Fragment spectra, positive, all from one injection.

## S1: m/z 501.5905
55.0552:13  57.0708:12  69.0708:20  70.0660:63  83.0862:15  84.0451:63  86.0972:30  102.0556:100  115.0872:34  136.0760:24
Fragments with one fitting formula: 136.0760 C8H10NO+, 115.0872 C5H11N2O+, 102.0556 C4H8NO2+, 86.0972 C5H12N+, 84.0451 C4H6NO+, 83.0862 C6H11+. Often a marker: 136.0760 (tyrosine immonium), 86.0972 (leucine or isoleucine immonium), 84.0451 (glutamate or glutamine fragment); isomers are possible. No confident formula. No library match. Elutes at 15.9 min.

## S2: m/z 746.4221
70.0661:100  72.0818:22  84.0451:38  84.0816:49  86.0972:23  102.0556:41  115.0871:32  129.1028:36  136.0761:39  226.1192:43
Fragments with one fitting formula: 136.0761 C8H10NO+, 129.1028 C6H13N2O+, 115.0871 C5H11N2O+, 102.0556 C4H8NO2+, 86.0972 C5H12N+, 84.0451 C4H6NO+. Often a marker: 136.0761 (tyrosine immonium), 86.0972 (leucine or isoleucine immonium), 84.0451 (glutamate or glutamine fragment); isomers are possible. No confident formula. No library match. Elutes at 15.7 min.

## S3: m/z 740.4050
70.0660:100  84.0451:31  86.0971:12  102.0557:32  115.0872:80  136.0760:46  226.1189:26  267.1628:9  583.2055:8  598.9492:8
Fragments with one fitting formula: 136.0760 C8H10NO+, 115.0872 C5H11N2O+, 102.0557 C4H8NO2+, 86.0971 C5H12N+, 84.0451 C4H6NO+. Often a marker: 136.0760 (tyrosine immonium), 84.0451 (glutamate or glutamine fragment); isomers are possible. No confident formula. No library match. Elutes at 15.3 min.

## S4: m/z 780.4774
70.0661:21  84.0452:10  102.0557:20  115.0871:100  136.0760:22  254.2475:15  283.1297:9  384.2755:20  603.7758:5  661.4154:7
Fragments with one fitting formula: 136.0760 C8H10NO+, 115.0871 C5H11N2O+, 102.0557 C4H8NO2+, 84.0452 C4H6NO+. Often a marker: 136.0760 (tyrosine immonium); isomers are possible. No confident formula. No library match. Elutes at 15.2 min.

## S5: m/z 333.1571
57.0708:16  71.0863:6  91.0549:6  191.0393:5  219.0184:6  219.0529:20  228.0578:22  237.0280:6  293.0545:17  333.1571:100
Fragments with one fitting formula: 91.0549 C7H7+. Often a marker: 91.0549 (benzyl or tropylium); isomers are possible. No confident formula. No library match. Elutes at 15.4 min.

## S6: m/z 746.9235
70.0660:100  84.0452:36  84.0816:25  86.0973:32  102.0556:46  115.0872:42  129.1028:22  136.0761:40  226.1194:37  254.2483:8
Fragments with one fitting formula: 136.0761 C8H10NO+, 129.1028 C6H13N2O+, 115.0872 C5H11N2O+, 102.0556 C4H8NO2+, 84.0452 C4H6NO+. Often a marker: 136.0761 (tyrosine immonium), 84.0452 (glutamate or glutamine fragment); isomers are possible. No confident formula. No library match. Elutes at 15.7 min.

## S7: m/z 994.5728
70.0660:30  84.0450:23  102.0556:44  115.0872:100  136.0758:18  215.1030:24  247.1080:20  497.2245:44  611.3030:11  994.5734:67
Fragments with one fitting formula: 136.0758 C8H10NO+, 115.0872 C5H11N2O+, 102.0556 C4H8NO2+, 84.0450 C4H6NO+. Often a marker: 136.0758 (tyrosine immonium), 84.0450 (glutamate or glutamine fragment); isomers are possible. No confident formula. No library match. Elutes at 15.2 min.

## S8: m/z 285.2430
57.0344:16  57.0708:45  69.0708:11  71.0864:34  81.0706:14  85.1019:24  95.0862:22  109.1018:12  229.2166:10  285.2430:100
Tentatively the lipid MG 14:0 (C17H34O4, [M+H-H2O]+). Estimated probability 0.66. Elutes at 15.5 min.
Fragment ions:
  57.0344 = C3H5O+
  57.0708 = C4H9+
  69.0708 = C5H9+
  71.0864 = C5H11+
  81.0706 = C6H9+
  85.1019 = C6H13+
  95.0862 = C7H11+
  109.1018 = C8H13+
  229.2166 = C14H29O2+ (C3H4O lost)
  285.2430 = precursor

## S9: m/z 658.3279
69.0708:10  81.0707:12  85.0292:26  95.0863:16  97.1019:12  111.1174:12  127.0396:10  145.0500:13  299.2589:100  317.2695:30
Fragments with one fitting formula: 145.0500 C6H9O4+, 127.0396 C6H7O3+, 111.1174 C8H15+, 97.1019 C7H13+, 95.0863 C7H11+, 85.0292 C4H5O2+. Ranked ion formulas (unconfirmed): C28H52NO16+ (score 0.09, explains 83%). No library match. Elutes at 15.8 min.

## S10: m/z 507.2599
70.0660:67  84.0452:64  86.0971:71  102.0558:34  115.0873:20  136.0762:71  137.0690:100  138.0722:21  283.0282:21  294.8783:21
Fragments with one fitting formula: 136.0762 C8H10NO+, 115.0873 C5H11N2O+, 102.0558 C4H8NO2+, 86.0971 C5H12N+. Often a marker: 136.0762 (tyrosine immonium), 86.0971 (leucine or isoleucine immonium); isomers are possible. No confident formula. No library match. Elutes at 15.4 min.

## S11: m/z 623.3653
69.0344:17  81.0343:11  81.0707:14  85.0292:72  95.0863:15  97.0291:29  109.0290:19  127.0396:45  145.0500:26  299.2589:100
Ion formula probably C30H55O13+. Elutes at 15.6 min.
Fragment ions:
  69.0344 = C4H5O+
  81.0343 = C5H5O+
  81.0707 = C6H9+
  85.0292 = C4H5O2+
  95.0863 = C7H11+
  97.0291 = C5H5O2+
  109.0290 = C6H5O2+
  127.0396 = C6H7O3+
  145.0500 = C6H9O4+
  299.2589 = C18H35O3+

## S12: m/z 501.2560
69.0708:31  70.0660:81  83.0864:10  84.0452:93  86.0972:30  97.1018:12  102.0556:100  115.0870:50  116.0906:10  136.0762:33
Fragments with one fitting formula: 136.0762 C8H10NO+, 115.0870 C5H11N2O+, 102.0556 C4H8NO2+, 97.1018 C7H13+, 86.0972 C5H12N+, 84.0452 C4H6NO+. Often a marker: 136.0762 (tyrosine immonium), 86.0972 (leucine or isoleucine immonium), 84.0452 (glutamate or glutamine fragment); isomers are possible. No confident formula. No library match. Elutes at 15.9 min.

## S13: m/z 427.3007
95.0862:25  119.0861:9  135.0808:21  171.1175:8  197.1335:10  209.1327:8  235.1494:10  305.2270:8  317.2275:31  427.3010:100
Ion formula probably C31H39O+. Estimated probability 0.77. Elutes at 15.1 min.
Fragment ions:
  95.0862 = C7H11+
  119.0861 = C9H11+
  135.0808 = C9H11O+
  171.1175 = C13H15+
  197.1335 = C15H17+
  209.1327 = C16H17+
  235.1494 = C18H19+
  305.2270 = C23H29+
  317.2275 = C24H29+
  427.3010 = precursor

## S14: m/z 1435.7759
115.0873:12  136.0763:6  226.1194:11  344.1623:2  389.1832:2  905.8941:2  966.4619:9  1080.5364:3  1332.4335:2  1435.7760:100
Fragments with one fitting formula: 136.0763 C8H10NO+, 115.0873 C5H11N2O+. Often a marker: 136.0763 (tyrosine immonium); isomers are possible. No confident formula. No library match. Elutes at 15.3 min.

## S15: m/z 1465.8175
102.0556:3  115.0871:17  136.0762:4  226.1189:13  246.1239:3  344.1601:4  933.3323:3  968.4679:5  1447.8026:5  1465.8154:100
Fragments with one fitting formula: 136.0762 C8H10NO+, 115.0871 C5H11N2O+, 102.0556 C4H8NO2+. Often a marker: 136.0762 (tyrosine immonium); isomers are possible. No confident formula. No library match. Elutes at 15.8 min.

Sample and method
Source: Bacillus amyloliquefaciens
MS platform: Q Exactive
Preparation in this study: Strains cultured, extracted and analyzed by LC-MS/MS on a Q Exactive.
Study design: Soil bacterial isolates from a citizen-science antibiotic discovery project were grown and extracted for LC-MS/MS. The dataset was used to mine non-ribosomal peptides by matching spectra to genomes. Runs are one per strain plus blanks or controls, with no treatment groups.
Strain: GZYCT-4
Project: Tiny Earth JGI strains Batch 1
Keywords: Tiny Earth, JGI, Antibiotic Discovery
Accession: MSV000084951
